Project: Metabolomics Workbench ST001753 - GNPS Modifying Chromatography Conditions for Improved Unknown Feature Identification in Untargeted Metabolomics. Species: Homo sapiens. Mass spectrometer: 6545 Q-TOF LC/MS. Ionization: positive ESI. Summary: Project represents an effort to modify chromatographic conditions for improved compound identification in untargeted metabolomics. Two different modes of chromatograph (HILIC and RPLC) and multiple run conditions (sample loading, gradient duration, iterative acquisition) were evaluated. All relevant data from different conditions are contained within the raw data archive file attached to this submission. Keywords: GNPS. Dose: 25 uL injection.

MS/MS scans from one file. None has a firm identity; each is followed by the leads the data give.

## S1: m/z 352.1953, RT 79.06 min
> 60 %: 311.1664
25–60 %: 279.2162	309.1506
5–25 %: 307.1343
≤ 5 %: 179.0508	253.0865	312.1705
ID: Losses from the precursor: C2H7N to 307.1343. Tentative formulas, best first: C19H30NO3S+ (79% of fragment height). If right, neutral C19H29NO3S, [M+H]+. Under C19H30NO3S+: assigned ions: 311.1664 C17H27O3S+, 309.1506 C17H25O3S+, 307.1343 C17H23O3S+.

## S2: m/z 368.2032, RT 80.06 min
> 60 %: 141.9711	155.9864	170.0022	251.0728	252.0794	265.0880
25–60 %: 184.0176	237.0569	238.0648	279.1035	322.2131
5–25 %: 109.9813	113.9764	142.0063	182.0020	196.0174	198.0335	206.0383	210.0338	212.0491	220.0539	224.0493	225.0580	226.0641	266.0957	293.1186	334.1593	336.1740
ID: Losses from the precursor: CH4O to 336.1740. Tentative formulas, best first: C18H30N3O3S+ (100% of fragment height).

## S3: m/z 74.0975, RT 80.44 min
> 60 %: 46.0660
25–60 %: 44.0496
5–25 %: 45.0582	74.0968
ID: Ion formula C4H12N+; adduct and structure open. This scan alone may not settle the call.
Assigned peaks: 74.0968 C4H12N+ (precursor) | 46.0660 C2H8N+ | 44.0496 C2H6N+

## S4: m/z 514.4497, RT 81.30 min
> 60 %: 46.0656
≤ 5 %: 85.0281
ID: By mass alone: 46.0656 C2H8N+. Tentative formulas, best first: C30H60NO5+ (91% of fragment height).

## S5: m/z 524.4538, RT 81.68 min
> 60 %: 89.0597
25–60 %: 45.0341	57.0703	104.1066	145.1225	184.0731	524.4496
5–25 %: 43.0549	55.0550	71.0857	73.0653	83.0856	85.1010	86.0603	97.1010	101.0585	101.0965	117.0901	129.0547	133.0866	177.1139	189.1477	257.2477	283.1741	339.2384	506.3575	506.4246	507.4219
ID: By mass alone: 104.1066 C5H14NO+, 97.1010 C7H13+, 89.0597 C4H9O2+, 86.0603 C4H8NO+, 85.1010 C6H13+, 83.0856 C6H11+, 71.0857 C5H11+, 57.0703 C4H9+, 55.0550 C4H7+, 45.0341 C2H5O+, 43.0549 C3H7+. Often a marker: 104.1066 (choline), 89.0597 (polyethylene glycol unit); isomers are possible.

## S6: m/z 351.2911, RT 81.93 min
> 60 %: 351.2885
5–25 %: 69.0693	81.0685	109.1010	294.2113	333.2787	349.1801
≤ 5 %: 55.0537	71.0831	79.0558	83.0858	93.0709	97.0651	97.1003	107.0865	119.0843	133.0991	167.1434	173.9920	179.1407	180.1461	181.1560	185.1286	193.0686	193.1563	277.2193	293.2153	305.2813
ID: Ion formula probably C22H39O3+.

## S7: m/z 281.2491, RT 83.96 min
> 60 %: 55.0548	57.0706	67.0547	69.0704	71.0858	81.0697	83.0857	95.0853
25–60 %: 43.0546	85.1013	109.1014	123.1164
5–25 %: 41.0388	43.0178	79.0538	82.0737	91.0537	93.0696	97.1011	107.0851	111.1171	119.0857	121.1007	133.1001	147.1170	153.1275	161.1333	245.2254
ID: Ion formula C18H33O2+; adduct and structure open. Class: Fatty Acyls.
Assigned peaks: 245.2254 C18H29+ | 153.1275 C10H17O+ | 147.1170 C11H15+ | 133.1001 C10H13+ | 123.1164 C9H15+ | 121.1007 C9H13+ | 119.0857 C9H11+ | 111.1171 C8H15+ | 109.1014 C8H13+ | 107.0851 C8H11+ | 97.1011 C7H13+ | 95.0853 C7H11+ | 93.0696 C7H9+ | 91.0537 C7H7+ | 85.1013 C6H13+ | 83.0857 C6H11+ | 81.0697 C6H9+ | 79.0538 C6H7+ | 71.0858 C5H11+ | 69.0704 C5H9+ | 67.0547 C5H7+ | 57.0706 C4H9+ | 55.0548 C4H7+ | 43.0546 C3H7+ | 43.0178 C2H3O+ | 41.0388 C3H5+

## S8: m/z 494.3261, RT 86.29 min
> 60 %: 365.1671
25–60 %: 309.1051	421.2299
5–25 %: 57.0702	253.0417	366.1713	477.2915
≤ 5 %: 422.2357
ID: By mass alone: 57.0702 C4H9+. Tentative formulas, best first: C26H44N3O6+ (83% of fragment height).

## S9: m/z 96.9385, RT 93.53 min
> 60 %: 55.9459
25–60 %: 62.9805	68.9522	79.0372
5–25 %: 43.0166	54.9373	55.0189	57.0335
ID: Likely inorganic or metal-containing ion.

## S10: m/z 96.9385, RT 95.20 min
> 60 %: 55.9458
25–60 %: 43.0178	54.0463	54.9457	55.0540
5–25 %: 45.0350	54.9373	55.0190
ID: Unassigned.

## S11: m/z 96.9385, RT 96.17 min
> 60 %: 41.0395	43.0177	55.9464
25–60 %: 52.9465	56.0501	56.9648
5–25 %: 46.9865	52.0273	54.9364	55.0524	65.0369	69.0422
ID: Likely inorganic or metal-containing ion. This scan alone may not settle the call.

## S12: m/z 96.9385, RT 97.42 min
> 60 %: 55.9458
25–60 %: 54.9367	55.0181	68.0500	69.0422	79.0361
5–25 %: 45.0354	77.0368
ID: No confident match or formula.

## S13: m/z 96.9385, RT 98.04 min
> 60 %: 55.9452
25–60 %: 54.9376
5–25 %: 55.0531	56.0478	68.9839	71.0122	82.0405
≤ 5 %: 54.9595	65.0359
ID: Likely inorganic or metal-containing ion.

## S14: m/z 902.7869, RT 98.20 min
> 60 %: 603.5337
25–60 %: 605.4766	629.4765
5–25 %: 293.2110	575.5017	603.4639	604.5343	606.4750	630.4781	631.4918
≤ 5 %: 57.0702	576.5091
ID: Likely formula C56H100O7 ([M+NH4]+, ion C56H104NO7+).
Assigned peaks: 631.4918 C39H67O6+ | 606.4750 C36H64NO6+ | 605.4766 C37H65O6+ | 603.5337 C39H71O4+ | 603.4639 C37H63O6+ | 575.5017 C37H67O4+ | 293.2110 C18H29O3+

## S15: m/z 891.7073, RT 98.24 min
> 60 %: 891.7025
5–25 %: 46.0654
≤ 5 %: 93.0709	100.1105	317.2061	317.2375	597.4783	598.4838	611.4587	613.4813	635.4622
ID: By mass alone: 100.1105 C6H14N+, 93.0709 C7H9+, 46.0654 C2H8N+.

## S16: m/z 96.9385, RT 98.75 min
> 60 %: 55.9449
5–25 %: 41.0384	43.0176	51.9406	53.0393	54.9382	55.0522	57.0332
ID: Likely inorganic or metal-containing ion.

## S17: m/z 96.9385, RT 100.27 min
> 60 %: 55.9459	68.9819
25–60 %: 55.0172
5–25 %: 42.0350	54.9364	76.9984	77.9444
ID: Likely inorganic or metal-containing ion.

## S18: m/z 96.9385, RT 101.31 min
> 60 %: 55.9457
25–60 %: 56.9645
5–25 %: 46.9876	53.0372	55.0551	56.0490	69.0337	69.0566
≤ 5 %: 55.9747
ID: Likely inorganic or metal-containing ion.

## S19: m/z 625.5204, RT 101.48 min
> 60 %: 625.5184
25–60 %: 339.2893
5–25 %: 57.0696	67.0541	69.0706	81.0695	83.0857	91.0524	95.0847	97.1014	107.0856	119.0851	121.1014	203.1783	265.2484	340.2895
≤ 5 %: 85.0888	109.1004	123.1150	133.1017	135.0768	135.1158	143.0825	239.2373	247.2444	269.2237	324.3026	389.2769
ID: By mass alone: 133.1017 C10H13+, 121.1014 C9H13+, 107.0856 C8H11+, 97.1014 C7H13+, 83.0857 C6H11+, 69.0706 C5H9+, 67.0541 C5H7+, 57.0696 C4H9+.
